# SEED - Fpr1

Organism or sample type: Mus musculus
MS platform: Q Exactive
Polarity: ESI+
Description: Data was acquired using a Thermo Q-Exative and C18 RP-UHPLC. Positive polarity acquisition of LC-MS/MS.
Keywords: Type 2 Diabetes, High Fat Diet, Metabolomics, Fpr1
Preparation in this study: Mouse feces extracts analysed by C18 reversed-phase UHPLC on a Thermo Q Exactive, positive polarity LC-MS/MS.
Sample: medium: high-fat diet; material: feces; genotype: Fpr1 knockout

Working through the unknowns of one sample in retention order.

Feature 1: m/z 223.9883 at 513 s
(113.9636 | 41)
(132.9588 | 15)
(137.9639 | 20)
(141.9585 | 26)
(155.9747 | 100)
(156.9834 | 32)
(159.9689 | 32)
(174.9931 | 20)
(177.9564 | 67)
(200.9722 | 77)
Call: Reads as inorganic or metal-containing ion.

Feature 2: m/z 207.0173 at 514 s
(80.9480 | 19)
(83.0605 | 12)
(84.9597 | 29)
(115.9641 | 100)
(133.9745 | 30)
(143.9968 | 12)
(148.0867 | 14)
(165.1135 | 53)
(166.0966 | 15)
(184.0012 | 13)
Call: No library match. Formula: undetermined. Low-mass fragments fit 83.0605 C4H7N2+.

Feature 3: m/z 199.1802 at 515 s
(62.9822 | 7)
(74.0966 | 48) [C4H12N+]
(83.0859 | 6) [C6H11+]
(90.9766 | 64)
(100.0760 | 15) [C5H10NO+ (C6H13N lost)]
(117.9596 | 20)
(128.9511 | 13)
(146.9616 | 5)
(158.1539 | 100) [C9H20NO+ (C2H3N lost)]
(199.1806 | 16) [C11H23N2O+ precursor]
Call: Tentative composition C11H23N2O+.

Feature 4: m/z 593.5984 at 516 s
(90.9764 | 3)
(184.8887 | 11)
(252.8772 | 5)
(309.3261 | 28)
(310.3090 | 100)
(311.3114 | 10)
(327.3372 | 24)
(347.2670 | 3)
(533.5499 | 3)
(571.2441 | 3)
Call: Tentative composition C38H77N2O2+. This spectrum alone may not be enough to confirm it.

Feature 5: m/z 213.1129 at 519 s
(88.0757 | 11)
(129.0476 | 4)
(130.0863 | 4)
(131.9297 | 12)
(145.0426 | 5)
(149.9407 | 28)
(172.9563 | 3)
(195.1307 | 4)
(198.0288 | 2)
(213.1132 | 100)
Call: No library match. Formula: undetermined. Low-mass fragments fit 88.0757 C4H10NO+.

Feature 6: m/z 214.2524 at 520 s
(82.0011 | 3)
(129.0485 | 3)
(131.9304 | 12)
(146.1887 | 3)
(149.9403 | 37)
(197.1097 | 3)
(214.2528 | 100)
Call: Tentative composition C14H32N+.

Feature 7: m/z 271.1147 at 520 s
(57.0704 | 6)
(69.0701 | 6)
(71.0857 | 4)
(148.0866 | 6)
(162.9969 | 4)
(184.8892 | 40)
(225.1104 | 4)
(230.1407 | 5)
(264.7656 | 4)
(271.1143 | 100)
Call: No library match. Formula: undetermined. Low-mass fragments fit 148.0866 C8H10N3+, 71.0857 C5H11+, 69.0701 C5H9+, 57.0704 C4H9+.

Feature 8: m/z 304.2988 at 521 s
(57.0703 | 3) [C4H9+]
(58.0655 | 2) [C3H8N+]
(71.0858 | 1)
(80.0496 | 20) [C5H6N+]
(82.9448 | 1)
(90.9766 | 7)
(91.0542 | 8) [C7H7+]
(113.0597 | 1)
(212.2375 | 5) [C14H30N+ (C7H8 lost)]
(304.2990 | 100) [C21H38N+ precursor]
Call: Tentatively Benzododecinium, CCCCCCCCCCCC[N+](C)(C)Cc1ccccc1 or a related isomer (C21H38N, [M]+).
Ranked candidates for C21H38N [M]+: Benzododecinium, CCCCCCCCCCCC[N+](C)(C)Cc1ccccc1 0.52; Cetylpyridinium, CCCCCCCCCCCCCCCC[n+]1ccccc1 0.10; none of these 0.38

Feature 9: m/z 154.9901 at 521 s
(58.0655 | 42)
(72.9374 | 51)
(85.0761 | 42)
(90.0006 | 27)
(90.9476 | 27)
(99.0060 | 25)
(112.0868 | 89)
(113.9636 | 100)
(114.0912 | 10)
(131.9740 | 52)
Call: Reads as iron adduct ion (FeC4H7N2O+).

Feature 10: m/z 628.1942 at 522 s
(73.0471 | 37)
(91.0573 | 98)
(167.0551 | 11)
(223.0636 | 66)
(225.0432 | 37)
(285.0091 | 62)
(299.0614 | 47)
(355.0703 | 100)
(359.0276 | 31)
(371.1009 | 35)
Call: Reads as siloxane background ion.

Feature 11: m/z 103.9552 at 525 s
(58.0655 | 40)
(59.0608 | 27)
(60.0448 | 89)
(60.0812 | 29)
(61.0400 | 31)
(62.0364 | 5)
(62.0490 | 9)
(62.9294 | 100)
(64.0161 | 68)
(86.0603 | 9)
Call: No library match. Formula: undetermined.

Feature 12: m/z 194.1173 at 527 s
(58.0655 | 18) [C3H8N+]
(89.0597 | 2)
(107.0488 | 2) [C7H7O+ (C4H9NO lost)]
(116.9678 | 6)
(135.0440 | 57) [C8H7O2+ (C3H9N lost)]
(136.0472 | 2)
(194.1174 | 100) [C11H16NO2+ precursor]
Call: Tentatively (4-carboxyphenyl)methyl-trimethylazanium, C[N+](C)(C)Cc1ccc(C(=O)O)cc1 (C11H16NO2, [M]+).
Ranked candidates for C11H16NO2 [M]+: (4-carboxyphenyl)methyl-trimethylazanium, C[N+](C)(C)Cc1ccc(C(=O)O)cc1 0.57; (3-carboxyphenyl)methyl-trimethylazanium, C[N+](C)(C)Cc1cccc(C(=O)O)c1 0.06; none of these 0.37

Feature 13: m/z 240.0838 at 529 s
(73.0286 | 7) [C3H5O2+]
(86.0600 | 2)
(87.0441 | 75) [C4H7O2+]
(89.0596 | 5) [C4H9O2+]
(90.9765 | 5)
(158.0811 | 26) [C7H12NO3+ (C2H3NaO2 lost)]
(172.0966 | 100) [C8H14NO3+ (CHNaO2 lost)]
(173.1003 | 6)
(240.0837 | 12) [C9H15NNaO5+ precursor]
Call: Tentative composition C9H15NNaO5+. Another ion of the same compound would help confirm this.

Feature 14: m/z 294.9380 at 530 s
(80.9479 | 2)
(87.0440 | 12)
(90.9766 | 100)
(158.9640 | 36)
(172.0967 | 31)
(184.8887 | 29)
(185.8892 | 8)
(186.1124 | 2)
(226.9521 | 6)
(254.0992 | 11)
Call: Reads as inorganic or metal-containing ion.

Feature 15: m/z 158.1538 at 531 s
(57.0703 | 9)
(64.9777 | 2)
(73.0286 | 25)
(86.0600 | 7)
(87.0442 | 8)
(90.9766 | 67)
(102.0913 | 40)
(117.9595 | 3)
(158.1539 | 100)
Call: Tentative composition C9H20NO+.

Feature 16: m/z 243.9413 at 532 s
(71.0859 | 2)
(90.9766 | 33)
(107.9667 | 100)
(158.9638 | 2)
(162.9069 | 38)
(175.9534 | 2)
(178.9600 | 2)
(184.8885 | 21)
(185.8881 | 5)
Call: Reads as inorganic or metal-containing ion.

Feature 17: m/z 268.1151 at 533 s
(87.0441 | 43) [C4H7O2+]
(90.9767 | 100)
(101.0597 | 51) [C5H9O2+]
(158.9642 | 24)
(172.0970 | 47) [C8H14NO3+ (C3H5NaO2 lost)]
(172.9769 | 4)
(186.1126 | 87) [C9H16NO3+ (C2H3NaO2 lost)]
(200.8632 | 5)
(208.0951 | 4) [C9H15NNaO3+ (C2H4O2 lost)]
(268.1154 | 18) [C11H19NNaO5+ precursor]
Call: Tentative composition C11H19NNaO5+. Another ion of the same compound would help confirm this.

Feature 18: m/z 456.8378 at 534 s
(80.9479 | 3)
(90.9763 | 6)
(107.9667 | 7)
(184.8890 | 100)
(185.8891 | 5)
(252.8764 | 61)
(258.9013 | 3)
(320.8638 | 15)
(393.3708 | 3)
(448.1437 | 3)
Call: Reads as inorganic or metal-containing ion.

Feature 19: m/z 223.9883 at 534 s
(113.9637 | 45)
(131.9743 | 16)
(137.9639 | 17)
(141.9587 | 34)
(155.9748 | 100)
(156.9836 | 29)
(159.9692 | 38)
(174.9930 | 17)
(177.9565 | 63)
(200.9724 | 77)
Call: Reads as inorganic or metal-containing ion.

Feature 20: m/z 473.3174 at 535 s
(57.0703 | 7) [C4H9+]
(64.9778 | 5)
(90.9768 | 6)
(184.8885 | 49)
(200.9517 | 6)
(249.0665 | 24) [C13H14O3P+]
(252.8763 | 6)
(305.1303 | 37) [C17H22O3P+]
(361.1927 | 100) [C21H30O3P+]
(417.2544 | 36) [C25H38O3P+ (C4H8 lost)]
Call: Ion C29H46O3P+, likely [M+H]+ of C29H45O3P; structure open.
Ranked candidates for C29H45O3P [M+H]+: CC(C)(C)c1ccc(OP(C)(=O)Oc2ccc(C(C)(C)C)cc2C(C)(C)C)c(C(C)(C)C)c1 0.25; bis(2,4-ditert-butylphenyl) methyl phosphite, COP(Oc1ccc(C(C)(C)C)cc1C(C)(C)C)Oc1ccc(C(C)(C)C)cc1C(C)(C)C 0.14; Cc1cc(C(C)(C)C)c(OP(O)Oc2ccc(C(C)(C)C)cc2C(C)(C)C)c(C(C)(C)C)c1 0.11; none of these 0.50

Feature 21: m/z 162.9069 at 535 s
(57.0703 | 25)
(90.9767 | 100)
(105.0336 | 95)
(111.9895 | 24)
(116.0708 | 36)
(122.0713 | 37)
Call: Reads as inorganic or metal-containing ion. This scan alone may not settle the call.

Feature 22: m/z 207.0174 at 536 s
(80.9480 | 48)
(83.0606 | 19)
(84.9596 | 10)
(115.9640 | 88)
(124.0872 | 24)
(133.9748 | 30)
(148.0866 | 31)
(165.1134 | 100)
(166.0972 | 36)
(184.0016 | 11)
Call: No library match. Formula: undetermined. Low-mass fragments fit 83.0606 C4H7N2+.

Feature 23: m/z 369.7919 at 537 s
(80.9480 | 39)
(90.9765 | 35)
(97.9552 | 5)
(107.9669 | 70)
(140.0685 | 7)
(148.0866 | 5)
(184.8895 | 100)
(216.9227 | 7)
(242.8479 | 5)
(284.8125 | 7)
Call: Reads as inorganic or metal-containing ion.

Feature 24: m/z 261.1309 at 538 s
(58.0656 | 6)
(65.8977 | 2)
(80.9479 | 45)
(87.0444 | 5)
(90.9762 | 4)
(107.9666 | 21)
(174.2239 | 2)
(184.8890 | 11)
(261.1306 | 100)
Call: Tentative composition C10H22NaO6+. Another ion of the same compound would help confirm this.

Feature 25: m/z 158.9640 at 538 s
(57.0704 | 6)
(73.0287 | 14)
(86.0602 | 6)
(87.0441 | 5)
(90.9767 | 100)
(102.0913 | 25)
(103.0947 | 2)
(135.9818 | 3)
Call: Reads as inorganic or metal-containing ion. This scan alone may not settle the call.

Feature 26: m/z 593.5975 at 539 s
(90.9767 | 4)
(98.9475 | 3)
(184.8893 | 15)
(252.8758 | 11)
(280.1434 | 3)
(309.3257 | 36) [C20H41N2+]
(310.3093 | 100) [C20H40NO+]
(311.3131 | 6)
(320.8651 | 10)
(327.3374 | 15) [C20H43N2O+]
Call: Tentative composition C38H77N2O2+. This spectrum alone may not be enough to confirm it.
Ranked candidates for C38H76N2O2 [M+H]+: CCCCCCCCCCCCCCCCCC(=O)NCCNC(=O)CCCCCCCCCCCCCCCCC 0.47; none of these 0.53

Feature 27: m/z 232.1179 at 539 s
(73.0288 | 3)
(86.0603 | 2)
(87.0441 | 100) [C4H7O2+]
(96.9219 | 7)
(130.0859 | 2)
(149.0707 | 2)
(172.0968 | 47) [C8H14NO3+ (C2H4O2 lost)]
(185.8890 | 6)
Call: Tentatively 2-[acetyl(2-acetyloxyethyl)amino]ethyl acetate, CC(=O)OCCN(CCOC(C)=O)C(C)=O (C10H17NO5, [M+H]+).
Ranked candidates for C10H17NO5 [M+H]+: 2-[acetyl(2-acetyloxyethyl)amino]ethyl acetate, CC(=O)OCCN(CCOC(C)=O)C(C)=O 0.51; none of these 0.49

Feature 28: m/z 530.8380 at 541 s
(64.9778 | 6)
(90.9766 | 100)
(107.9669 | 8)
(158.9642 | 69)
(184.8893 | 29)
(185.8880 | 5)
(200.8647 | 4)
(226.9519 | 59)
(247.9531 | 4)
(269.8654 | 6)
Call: Reads as salt cluster ion (C5H9O12Cl2Na7K+).

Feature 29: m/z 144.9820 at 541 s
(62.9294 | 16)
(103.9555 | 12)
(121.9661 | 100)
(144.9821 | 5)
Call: Reads as inorganic or metal-containing ion.

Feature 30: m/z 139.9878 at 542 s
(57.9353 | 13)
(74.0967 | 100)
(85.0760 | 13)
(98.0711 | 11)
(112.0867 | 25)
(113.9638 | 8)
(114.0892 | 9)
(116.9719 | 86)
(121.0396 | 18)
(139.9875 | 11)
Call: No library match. Formula: undetermined.
